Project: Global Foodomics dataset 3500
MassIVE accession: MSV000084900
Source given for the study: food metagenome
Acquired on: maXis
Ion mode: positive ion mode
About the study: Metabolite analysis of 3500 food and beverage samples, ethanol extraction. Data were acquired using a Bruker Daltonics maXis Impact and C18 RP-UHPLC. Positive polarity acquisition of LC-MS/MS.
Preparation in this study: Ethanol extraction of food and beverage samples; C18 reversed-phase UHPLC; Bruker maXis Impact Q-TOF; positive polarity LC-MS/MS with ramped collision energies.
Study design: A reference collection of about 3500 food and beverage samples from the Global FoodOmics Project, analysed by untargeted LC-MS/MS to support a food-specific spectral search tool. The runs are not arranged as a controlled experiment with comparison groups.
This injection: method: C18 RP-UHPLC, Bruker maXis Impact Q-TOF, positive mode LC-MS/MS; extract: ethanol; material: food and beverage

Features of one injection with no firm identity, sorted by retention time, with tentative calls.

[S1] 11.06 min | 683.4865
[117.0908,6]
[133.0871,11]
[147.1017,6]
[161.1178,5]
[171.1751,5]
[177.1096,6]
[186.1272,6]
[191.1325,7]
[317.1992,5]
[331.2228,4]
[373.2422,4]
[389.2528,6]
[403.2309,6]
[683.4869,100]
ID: Best ion formula, uncertain: C40H68NaO7+. This ion alone may not settle the call. (p = 0.59).
Peaks:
  117.0908 C6H13O2+
  147.1017 C7H15O3+
  161.1178 C8H17O3+
  171.1751 C11H23O+
  317.1992 C16H29O6+
  389.2528 C18H38NaO7+
  683.4869 C40H68NaO7+ precursor

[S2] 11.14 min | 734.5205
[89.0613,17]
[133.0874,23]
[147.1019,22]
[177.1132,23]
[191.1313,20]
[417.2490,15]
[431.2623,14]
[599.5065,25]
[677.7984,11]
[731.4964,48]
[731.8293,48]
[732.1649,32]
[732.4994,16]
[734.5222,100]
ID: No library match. No confident formula.

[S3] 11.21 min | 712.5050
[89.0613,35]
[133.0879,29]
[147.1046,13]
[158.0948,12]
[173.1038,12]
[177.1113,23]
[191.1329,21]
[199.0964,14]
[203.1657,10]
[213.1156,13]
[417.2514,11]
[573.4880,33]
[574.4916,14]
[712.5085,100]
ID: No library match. No confident formula. Small ions: 173.1038 C6H13N4O2+.

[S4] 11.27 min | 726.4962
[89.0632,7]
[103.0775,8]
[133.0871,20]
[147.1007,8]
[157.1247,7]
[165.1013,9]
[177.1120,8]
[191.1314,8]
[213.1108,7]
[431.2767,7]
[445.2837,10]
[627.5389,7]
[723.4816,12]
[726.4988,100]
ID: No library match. No confident formula.

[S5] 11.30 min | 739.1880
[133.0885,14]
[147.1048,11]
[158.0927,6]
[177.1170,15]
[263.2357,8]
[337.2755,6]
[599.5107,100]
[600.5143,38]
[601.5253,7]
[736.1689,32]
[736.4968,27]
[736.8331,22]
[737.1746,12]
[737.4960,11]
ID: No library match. No confident formula. Small ions: 158.0927 C6H12N3O2+.

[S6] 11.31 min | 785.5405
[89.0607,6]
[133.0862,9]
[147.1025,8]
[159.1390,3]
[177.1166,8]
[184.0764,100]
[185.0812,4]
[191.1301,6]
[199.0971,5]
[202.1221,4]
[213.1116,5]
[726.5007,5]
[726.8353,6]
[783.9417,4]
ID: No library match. No confident formula. Small ions: 147.1025 C7H15O3+, 89.0607 C4H9O2+.

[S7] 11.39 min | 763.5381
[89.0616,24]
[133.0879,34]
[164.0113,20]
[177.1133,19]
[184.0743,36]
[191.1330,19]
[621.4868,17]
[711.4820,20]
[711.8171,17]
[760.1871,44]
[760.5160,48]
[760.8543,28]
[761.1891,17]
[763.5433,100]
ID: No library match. No confident formula.

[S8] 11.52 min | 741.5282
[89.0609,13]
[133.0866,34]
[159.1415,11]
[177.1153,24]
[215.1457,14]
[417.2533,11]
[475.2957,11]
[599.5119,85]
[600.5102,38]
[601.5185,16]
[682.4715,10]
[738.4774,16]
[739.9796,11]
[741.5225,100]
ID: Best ion formula, uncertain: C41H75NO8P+. The selected precursor is its M+1 isotope peak.

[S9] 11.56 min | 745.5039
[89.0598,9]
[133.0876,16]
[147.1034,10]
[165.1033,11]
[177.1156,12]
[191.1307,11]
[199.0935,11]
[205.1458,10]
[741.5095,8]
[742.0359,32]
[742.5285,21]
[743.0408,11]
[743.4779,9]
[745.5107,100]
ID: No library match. No confident formula. Small ions: 89.0598 C4H9O2+. Often a marker: 89.0598 (polyethylene glycol unit); isomers are possible.

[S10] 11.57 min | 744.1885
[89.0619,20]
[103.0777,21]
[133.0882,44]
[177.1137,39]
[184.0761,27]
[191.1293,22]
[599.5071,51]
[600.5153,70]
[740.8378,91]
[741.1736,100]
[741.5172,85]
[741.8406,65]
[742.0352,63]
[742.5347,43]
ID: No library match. No confident formula.

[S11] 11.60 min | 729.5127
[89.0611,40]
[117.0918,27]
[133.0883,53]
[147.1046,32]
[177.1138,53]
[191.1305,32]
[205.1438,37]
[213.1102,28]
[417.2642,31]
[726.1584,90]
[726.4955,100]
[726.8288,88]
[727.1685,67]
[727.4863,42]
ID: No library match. No confident formula. Small ions: 117.0918 C6H13O2+, 89.0611 C4H9O2+. Often a marker: 89.0611 (polyethylene glycol unit); isomers are possible.

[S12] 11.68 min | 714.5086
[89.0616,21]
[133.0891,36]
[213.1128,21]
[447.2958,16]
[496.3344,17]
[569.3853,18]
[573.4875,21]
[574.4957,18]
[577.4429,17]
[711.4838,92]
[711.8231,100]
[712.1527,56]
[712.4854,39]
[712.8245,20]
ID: Best ion formula, uncertain: C39H73NO8P+.

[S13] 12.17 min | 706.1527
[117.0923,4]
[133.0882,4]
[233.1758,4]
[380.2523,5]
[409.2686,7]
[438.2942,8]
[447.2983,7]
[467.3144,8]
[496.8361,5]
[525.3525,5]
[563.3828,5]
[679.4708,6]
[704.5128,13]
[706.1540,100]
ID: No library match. No confident formula. Small ions: 117.0923 C6H13O2+.

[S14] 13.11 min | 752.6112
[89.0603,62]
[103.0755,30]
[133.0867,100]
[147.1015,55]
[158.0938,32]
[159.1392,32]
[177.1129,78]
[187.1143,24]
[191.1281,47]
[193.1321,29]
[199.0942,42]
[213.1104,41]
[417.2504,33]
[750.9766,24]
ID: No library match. No confident formula. Small ions: 159.1392 C9H19O2+, 89.0603 C4H9O2+. Often a marker: 89.0603 (polyethylene glycol unit); isomers are possible.

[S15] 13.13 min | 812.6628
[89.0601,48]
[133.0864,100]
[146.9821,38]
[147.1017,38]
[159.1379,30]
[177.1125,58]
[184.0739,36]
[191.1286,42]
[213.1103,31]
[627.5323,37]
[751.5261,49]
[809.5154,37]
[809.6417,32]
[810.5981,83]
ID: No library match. No confident formula. Small ions: 89.0601 C4H9O2+. Often a marker: 89.0601 (polyethylene glycol unit); isomers are possible.

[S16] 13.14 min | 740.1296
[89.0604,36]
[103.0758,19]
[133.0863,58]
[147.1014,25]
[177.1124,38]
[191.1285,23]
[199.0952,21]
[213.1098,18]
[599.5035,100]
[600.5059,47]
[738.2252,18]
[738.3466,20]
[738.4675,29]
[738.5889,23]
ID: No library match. No confident formula. Small ions: 89.0604 C4H9O2+. Often a marker: 89.0604 (polyethylene glycol unit); isomers are possible.

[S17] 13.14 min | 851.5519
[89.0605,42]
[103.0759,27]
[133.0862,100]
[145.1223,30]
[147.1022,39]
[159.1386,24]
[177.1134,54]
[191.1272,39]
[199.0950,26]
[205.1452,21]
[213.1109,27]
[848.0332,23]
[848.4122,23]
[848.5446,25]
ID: Best ion formula, uncertain: C43H81NO13P+. The selected precursor is its M+1 isotope peak.

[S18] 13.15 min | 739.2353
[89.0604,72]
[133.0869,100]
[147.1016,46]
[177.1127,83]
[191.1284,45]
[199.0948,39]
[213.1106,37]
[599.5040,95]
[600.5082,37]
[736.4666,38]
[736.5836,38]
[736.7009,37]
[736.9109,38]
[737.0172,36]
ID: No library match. No confident formula. Small ions: 89.0604 C4H9O2+. Often a marker: 89.0604 (polyethylene glycol unit); isomers are possible.

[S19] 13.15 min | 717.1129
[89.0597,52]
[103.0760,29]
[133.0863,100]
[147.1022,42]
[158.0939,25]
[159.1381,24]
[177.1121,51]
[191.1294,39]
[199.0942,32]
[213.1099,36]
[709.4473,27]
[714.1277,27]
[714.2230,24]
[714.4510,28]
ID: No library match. No confident formula. Small ions: 103.0760 C5H11O2+, 89.0597 C4H9O2+. Often a marker: 89.0597 (polyethylene glycol unit); isomers are possible.

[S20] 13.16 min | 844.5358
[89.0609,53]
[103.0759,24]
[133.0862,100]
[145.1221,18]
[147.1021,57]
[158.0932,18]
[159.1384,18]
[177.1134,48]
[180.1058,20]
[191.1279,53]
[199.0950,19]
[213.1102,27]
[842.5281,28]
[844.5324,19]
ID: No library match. No confident formula. Small ions: 89.0609 C4H9O2+. Often a marker: 89.0609 (polyethylene glycol unit); isomers are possible.

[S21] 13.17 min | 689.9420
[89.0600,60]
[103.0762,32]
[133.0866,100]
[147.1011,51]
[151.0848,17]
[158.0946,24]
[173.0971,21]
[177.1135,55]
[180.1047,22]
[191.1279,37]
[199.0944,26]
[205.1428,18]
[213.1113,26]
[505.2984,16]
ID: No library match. No confident formula. Small ions: 103.0762 C5H11O2+, 89.0600 C4H9O2+. Often a marker: 89.0600 (polyethylene glycol unit); isomers are possible.

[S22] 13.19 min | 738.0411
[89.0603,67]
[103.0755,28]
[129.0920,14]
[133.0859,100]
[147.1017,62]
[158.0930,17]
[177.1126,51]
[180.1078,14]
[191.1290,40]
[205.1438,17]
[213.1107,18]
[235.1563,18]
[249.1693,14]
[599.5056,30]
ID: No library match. No confident formula. Small ions: 158.0930 C6H12N3O2+, 129.0920 C7H13O2+, 89.0603 C4H9O2+. Often a marker: 89.0603 (polyethylene glycol unit); isomers are possible.
